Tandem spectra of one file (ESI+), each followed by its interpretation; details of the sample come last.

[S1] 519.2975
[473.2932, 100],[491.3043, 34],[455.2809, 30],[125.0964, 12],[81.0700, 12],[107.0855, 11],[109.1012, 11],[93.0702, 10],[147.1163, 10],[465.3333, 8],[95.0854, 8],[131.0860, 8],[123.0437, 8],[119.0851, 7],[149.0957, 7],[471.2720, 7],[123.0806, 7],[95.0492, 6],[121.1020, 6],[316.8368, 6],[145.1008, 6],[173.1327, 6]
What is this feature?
Precursor loses CH2O2 to 473.2932, CH2O2 + H2O to 455.2809. Fragments with one fitting formula: 173.1327 C13H17+, 149.0957 C10H13O+, 147.1163 C11H15+, 145.1008 C11H13+, 131.0860 C10H11+, 125.0964 C8H13O+, 123.0806 C8H11O+, 123.0437 C7H7O2+, 119.0851 C9H11+, 109.1012 C8H13+, 107.0855 C8H11+, 95.0854 C7H11+, 95.0492 C6H7O+, 93.0702 C7H9+, 81.0700 C6H9+. Formula: undetermined. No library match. Retention 323 s.

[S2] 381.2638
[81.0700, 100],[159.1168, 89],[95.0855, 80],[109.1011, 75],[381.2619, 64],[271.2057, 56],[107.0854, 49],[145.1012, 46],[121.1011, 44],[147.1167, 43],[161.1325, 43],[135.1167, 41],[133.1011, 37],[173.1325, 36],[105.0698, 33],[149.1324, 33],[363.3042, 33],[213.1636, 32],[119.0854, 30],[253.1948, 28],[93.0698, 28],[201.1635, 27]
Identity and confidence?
Best ion formula, uncertain: C22H37O5+. This scan alone may not settle the call. Confidence 0.84. Retention 325 s.
Peaks:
  81.0700: C6H9+
  93.0698: C7H9+
  95.0855: C7H11+
  105.0698: C8H9+
  107.0854: C8H11+
  109.1011: C8H13+
  119.0854: C9H11+
  133.1011: C10H13+
  135.1167: C10H15+
  145.1012: C11H13+
  147.1167: C11H15+
  149.1324: C11H17+
  159.1168: C12H15+
  161.1325: C12H17+
  173.1325: C13H17+
  201.1635: C15H21+
  253.1948: C19H25+
  271.2057: C19H27O+
  381.2619: precursor

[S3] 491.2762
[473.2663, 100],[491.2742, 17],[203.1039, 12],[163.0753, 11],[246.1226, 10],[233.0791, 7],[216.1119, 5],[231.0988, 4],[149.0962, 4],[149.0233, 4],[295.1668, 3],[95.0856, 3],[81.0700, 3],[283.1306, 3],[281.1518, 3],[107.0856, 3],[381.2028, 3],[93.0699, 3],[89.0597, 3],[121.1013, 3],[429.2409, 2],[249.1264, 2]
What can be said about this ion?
Precursor loses H2O to 473.2663. Candidate ion formulas, none certain: C29H40NaO5+ (score 0.15, explains 95%). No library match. Retention 331 s.

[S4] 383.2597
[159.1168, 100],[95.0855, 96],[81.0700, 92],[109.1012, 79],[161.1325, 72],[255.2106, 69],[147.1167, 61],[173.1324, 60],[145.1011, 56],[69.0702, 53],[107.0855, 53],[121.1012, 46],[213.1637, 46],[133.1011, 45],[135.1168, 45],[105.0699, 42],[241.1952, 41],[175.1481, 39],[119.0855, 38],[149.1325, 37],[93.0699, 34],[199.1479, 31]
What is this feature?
Fragments with one fitting formula: 173.1324 C13H17+, 161.1325 C12H17+, 159.1168 C12H15+, 149.1325 C11H17+, 147.1167 C11H15+, 145.1011 C11H13+, 135.1168 C10H15+, 133.1011 C10H13+, 119.0855 C9H11+, 109.1012 C8H13+, 107.0855 C8H11+, 105.0699 C8H9+, 95.0855 C7H11+, 93.0699 C7H9+, 81.0700 C6H9+, 69.0702 C5H9+. Formula: undetermined. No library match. Retention 339 s.

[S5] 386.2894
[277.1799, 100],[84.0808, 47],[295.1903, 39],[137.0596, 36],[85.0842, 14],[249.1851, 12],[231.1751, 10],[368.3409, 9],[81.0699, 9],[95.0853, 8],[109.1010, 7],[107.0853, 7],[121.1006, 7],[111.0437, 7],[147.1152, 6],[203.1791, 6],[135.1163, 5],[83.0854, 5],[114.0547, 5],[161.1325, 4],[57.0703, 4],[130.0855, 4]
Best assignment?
Best ion formula, uncertain: C21H40NO5+. Retention 370 s.

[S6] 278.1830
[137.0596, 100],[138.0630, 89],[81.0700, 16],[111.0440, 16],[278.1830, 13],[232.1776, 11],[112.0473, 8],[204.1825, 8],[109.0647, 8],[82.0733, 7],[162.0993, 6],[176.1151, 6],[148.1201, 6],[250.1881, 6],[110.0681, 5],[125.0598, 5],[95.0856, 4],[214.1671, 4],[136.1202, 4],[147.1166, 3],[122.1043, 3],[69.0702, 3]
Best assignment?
Best ion formula, uncertain: C17H25O3+. The selected precursor is its M+1 isotope peak. Confidence 0.64. Retention 372 s.

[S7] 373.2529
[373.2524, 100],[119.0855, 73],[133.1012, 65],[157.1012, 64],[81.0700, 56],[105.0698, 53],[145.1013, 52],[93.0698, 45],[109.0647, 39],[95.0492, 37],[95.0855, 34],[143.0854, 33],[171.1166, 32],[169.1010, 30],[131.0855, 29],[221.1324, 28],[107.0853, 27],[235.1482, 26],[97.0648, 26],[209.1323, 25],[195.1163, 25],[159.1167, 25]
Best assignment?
Candidate ion formulas, none certain: C27H33O+ (score 0.87, explains 100%). Assuming C27H33O+: fragments: 235.1482 C18H19+, 221.1324 C17H17+, 209.1323 C16H17+, 195.1163 C15H15+, 171.1166 C13H15+, 169.1010 C13H13+, 159.1167 C12H15+, 157.1012 C12H13+, 145.1013 C11H13+, 143.0854 C11H11+, 133.1012 C10H13+, 131.0855 C10H11+, 119.0855 C9H11+, 109.0647 C7H9O+, 107.0853 C8H11+, 105.0698 C8H9+, 97.0648 C6H9O+, 95.0855 C7H11+, 95.0492 C6H7O+, 93.0698 C7H9+, 81.0700 C6H9+. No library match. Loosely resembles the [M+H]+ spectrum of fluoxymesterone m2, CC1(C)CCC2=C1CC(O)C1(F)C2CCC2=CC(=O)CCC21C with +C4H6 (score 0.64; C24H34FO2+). Retention 378 s.

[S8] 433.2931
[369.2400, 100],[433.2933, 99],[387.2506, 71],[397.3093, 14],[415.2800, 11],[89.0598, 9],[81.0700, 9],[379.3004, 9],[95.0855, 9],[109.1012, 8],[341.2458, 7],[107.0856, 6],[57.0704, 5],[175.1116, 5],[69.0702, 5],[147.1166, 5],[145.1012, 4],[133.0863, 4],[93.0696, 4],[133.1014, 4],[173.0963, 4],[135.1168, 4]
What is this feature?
Precursor loses C2H6O to 387.2506. Fragments with one fitting formula: 109.1012 C8H13+, 107.0856 C8H11+, 95.0855 C7H11+, 89.0598 C4H9O2+, 81.0700 C6H9+, 57.0704 C4H9+. Candidate ion formulas, none certain: C24H42NaO5+ (score 0.10, explains 84%). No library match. Retention 404 s.

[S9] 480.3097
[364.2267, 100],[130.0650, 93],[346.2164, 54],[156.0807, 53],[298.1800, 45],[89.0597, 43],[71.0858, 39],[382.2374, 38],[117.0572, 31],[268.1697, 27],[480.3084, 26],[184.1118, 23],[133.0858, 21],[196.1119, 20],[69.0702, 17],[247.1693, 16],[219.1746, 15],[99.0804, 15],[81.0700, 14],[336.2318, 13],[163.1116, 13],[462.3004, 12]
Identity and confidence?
Fragments with one fitting formula: 163.1116 C11H15O+, 156.0807 C11H10N+, 133.0858 C6H13O3+, 130.0650 C9H8N+, 99.0804 C6H11O+, 89.0597 C4H9O2+, 81.0700 C6H9+, 71.0858 C5H11+, 69.0702 C5H9+. Formula: undetermined. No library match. Retention 408 s.

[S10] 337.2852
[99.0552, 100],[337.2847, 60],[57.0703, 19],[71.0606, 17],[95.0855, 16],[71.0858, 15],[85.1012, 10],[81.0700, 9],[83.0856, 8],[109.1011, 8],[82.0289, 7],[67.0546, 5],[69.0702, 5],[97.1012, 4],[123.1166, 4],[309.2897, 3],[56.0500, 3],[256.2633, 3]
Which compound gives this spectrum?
Best ion formula, uncertain: C23H38Na+. Another ion of the same compound would help confirm this. Retention 411 s.

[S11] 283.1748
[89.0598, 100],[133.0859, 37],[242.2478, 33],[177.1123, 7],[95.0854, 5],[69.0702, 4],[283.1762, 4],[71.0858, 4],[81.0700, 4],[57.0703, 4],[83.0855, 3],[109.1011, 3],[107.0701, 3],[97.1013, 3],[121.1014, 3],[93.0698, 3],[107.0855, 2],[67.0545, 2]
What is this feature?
[M+H]+ of C12H26O7, probably Hexaethylene glycol, OCCOCCOCCOCCOCCOCCO. Class: Organooxygen compounds. Confidence 0.82. Retention 438 s.
Peaks:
  57.0703: C4H9+
  69.0702: C5H9+
  71.0858: C5H11+
  81.0700: C6H9+
  89.0598: C4H9O2+
  95.0854: C7H11+
  133.0859: C6H13O3+
  177.1123: C8H17O4+
  283.1762: precursor
Structure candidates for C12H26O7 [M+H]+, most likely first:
  82% Hexaethylene glycol, OCCOCCOCCOCCOCCOCCO
  18% other

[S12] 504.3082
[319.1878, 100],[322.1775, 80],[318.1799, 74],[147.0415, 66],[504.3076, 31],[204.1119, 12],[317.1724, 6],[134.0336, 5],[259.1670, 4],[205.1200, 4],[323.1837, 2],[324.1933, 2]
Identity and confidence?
Best ion formula, uncertain: C27H47KNO5+. Another ion of the same compound would help confirm this. Retention 458 s.

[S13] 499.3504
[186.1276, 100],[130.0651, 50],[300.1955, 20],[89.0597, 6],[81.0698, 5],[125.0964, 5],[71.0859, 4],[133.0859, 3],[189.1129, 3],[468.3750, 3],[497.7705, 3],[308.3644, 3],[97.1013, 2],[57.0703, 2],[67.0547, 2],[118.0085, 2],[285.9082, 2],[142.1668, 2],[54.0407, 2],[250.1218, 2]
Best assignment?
Fragments with one fitting formula: 130.0651 C9H8N+, 89.0597 C4H9O2+, 81.0698 C6H9+. Candidate ion formulas, none certain: C28H48N2NaO4+ (score 0.10, explains 76%). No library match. Retention 458 s.

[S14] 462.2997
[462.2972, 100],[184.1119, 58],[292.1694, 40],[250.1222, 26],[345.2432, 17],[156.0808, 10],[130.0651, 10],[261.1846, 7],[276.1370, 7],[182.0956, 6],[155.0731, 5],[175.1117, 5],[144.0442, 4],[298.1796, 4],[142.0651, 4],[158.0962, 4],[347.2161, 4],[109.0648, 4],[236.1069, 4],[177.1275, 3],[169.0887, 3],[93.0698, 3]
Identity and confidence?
Candidate ion formulas, none certain: C30H40NO3+ (score 0.70, explains 88%). Top candidate: [M+H]+ of C30H39NO3. Assuming C30H40NO3+: fragment formulas: 345.2432 C22H33O3+, 298.1796 C19H24NO2+, 292.1694 C20H22NO+, 261.1846 C17H25O2+, 250.1222 C17H16NO+, 236.1069 C16H14NO+, 184.1119 C13H14N+, 182.0956 C13H12N+, 177.1275 C12H17O+, 175.1117 C12H15O+, 158.0962 C11H12N+, 156.0808 C11H10N+, 144.0442 C9H6NO+, 142.0651 C10H8N+, 130.0651 C9H8N+, 109.0648 C7H9O+, 93.0698 C7H9+. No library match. Retention 471 s.

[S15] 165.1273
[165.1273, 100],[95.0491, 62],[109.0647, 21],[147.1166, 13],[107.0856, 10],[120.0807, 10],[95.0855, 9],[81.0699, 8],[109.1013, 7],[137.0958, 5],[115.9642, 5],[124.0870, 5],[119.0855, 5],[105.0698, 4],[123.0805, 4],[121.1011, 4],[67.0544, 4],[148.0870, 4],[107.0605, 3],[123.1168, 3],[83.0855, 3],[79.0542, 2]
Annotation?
Precursor loses H2O to 147.1166, C4H8 to 109.0647. Candidate ion formulas, none certain: C11H17O+ (score 0.96, explains 80%). Assuming C11H17O+: fragments: 147.1166 C11H15+, 137.0958 C9H13O+, 123.1168 C9H15+, 123.0805 C8H11O+, 119.0855 C9H11+, 109.1013 C8H13+, 109.0647 C7H9O+, 107.0856 C8H11+, 105.0698 C8H9+, 95.0855 C7H11+, 95.0491 C6H7O+, 83.0855 C6H11+, 81.0699 C6H9+, 79.0542 C6H7+, 67.0544 C5H7+. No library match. Retention 491 s.

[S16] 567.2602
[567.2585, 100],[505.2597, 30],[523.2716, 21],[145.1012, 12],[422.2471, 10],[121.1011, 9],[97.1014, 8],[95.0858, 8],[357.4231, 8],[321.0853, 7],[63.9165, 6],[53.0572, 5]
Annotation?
Precursor loses CO2 to 523.2716. Fragments with one fitting formula: 145.1012 C11H13+, 97.1014 C7H13+, 95.0858 C7H11+. Candidate ion formulas, none certain: C33H35N4O5+ (score 0.10, explains 71%). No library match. Retention 511 s.

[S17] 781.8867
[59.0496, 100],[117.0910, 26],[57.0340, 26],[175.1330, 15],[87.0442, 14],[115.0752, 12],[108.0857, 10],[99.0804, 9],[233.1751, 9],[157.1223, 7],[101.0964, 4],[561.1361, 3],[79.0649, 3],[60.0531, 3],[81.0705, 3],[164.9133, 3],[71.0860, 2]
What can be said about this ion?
Fragments with one fitting formula: 157.1223 C9H17O2+, 117.0910 C6H13O2+, 115.0752 C6H11O2+, 99.0804 C6H11O+, 87.0442 C4H7O2+, 59.0496 C3H7O+, 57.0340 C3H5O+. Formula: undetermined. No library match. Retention 561 s.

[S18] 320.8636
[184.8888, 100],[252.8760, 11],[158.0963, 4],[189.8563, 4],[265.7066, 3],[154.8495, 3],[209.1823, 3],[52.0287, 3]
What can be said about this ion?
Likely inorganic or metal-containing ion. Confidence 0.65. Retention 710 s.

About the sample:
Source given for the study: environmental samples
Instrument: Q Exactive
Method: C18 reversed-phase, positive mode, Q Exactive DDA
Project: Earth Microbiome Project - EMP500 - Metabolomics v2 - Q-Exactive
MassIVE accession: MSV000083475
